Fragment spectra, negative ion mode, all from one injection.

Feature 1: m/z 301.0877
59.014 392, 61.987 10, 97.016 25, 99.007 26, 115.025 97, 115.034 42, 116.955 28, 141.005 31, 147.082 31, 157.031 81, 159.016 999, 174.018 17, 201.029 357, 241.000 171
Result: Ion formula probably C13H17O8-. This scan alone may not settle the call. Much of the strong signal is not assigned to this ion. The spectrum may be mixed. Eluted at 3.7 min. CE 30.

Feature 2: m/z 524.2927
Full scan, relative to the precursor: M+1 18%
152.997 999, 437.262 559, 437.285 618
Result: A weak lead: LPS 18:0, C24H48NO9P, [M-H]-. This scan alone may not settle the call. Confidence 0.67. Eluted at 3.7 min. CE 30.

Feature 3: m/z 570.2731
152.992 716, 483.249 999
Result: The ion is C28H45NO9P-. Class: Glycerophospholipids. This scan alone may not settle the call. Confidence 0.90. Eluted at 3.7 min. CE 30.

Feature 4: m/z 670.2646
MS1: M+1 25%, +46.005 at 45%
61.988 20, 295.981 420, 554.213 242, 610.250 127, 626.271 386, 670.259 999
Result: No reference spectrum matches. Tentative formulas, best first: C26H44N3O17- (score 0.38, explains 100%); C38H40NO10- (score 0.29, explains 100%). Mass differences fit C2H4O2 to 610.250. Eluted at 3.7 min. CE 30.

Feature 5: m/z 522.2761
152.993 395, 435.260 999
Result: Ion formula probably C24H45NO9P-. This scan alone may not settle the call. Eluted at 3.7 min. CE 30.

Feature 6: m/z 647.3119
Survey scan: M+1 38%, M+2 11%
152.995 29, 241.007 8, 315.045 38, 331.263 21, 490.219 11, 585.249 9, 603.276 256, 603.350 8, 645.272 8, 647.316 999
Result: The ion is C31H52O12P-. This scan alone may not settle the call. Eluted at 3.7 min. CE 30.

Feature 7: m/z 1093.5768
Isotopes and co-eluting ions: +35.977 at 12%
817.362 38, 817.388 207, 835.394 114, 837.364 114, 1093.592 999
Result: Ion formula probably C53H89O23-. Confidence 0.51. Eluted at 3.7 min. CE 30.

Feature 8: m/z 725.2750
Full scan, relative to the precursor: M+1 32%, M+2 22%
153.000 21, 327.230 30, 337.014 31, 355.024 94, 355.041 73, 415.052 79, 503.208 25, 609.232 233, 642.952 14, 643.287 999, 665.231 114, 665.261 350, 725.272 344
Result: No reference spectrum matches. Tentative formulas, best first: C31H49O19- (score 0.21, explains 94%); C33H45N2O16- (score 0.17, explains 94%). Mass differences fit C2H4O2 to 665.261. Eluted at 3.7 min. CE 30.

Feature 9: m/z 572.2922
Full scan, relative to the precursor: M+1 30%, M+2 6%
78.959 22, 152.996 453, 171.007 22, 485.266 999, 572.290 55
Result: A weak lead: LPS 22:4, C28H48NO9P, [M-H]-. Confidence 0.55. Eluted at 3.7 min. CE 30.

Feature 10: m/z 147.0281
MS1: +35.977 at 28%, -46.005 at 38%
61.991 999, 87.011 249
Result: Ion formula probably C5H7O5-. This scan alone may not settle the call. Much of the strong signal is not assigned to this ion. Eluted at 3.8 min. CE 30.

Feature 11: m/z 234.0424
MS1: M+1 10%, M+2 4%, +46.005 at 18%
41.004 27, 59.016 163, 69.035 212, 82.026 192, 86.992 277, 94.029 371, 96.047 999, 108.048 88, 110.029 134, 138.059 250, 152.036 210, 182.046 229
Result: The ion is C8H12NO5S-. This scan alone may not settle the call. Eluted at 3.8 min. CE 30.

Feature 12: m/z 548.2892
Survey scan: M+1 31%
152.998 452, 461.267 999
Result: Ion C26H47NO9P-, likely [M-H]- of C26H48NO9P; structure open. Class: Glycerophospholipids. This scan alone may not settle the call. Confidence 0.78. Eluted at 3.8 min. CE 30.

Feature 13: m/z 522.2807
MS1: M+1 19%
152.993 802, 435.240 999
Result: The ion is C24H45NO9P-. Eluted at 3.8 min. CE 30.

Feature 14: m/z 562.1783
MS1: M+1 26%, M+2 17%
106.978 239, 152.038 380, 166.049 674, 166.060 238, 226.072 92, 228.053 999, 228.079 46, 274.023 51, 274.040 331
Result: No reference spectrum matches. Tentative formulas, best first: C22H33N3O12P- (score 0.23, explains 100%). Eluted at 3.8 min. CE 30.

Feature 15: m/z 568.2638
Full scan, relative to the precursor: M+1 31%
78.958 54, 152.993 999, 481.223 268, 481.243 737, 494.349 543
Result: The ion is C28H43NO9P-. This scan alone may not settle the call. Much of the strong signal is not assigned to this ion. Eluted at 3.8 min. CE 30.

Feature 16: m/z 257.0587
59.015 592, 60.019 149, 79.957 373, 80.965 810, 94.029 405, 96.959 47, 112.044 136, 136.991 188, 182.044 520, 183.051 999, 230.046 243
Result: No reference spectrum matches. Formula: undetermined. Small ions: 59.015 C2H3O2-. The spectrum may be mixed. Eluted at 3.8 min. CE 30.

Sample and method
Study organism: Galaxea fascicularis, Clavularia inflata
MS platform: ABI Sciex 6600 TripleTOF
Preparation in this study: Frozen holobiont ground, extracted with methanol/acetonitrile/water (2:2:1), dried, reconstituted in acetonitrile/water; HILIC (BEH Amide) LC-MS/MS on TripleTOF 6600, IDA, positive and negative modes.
Sample: time: 72 h; treatment: control (27 °C); method: HILIC, negative mode; material: whole coral holobiont
Dataset: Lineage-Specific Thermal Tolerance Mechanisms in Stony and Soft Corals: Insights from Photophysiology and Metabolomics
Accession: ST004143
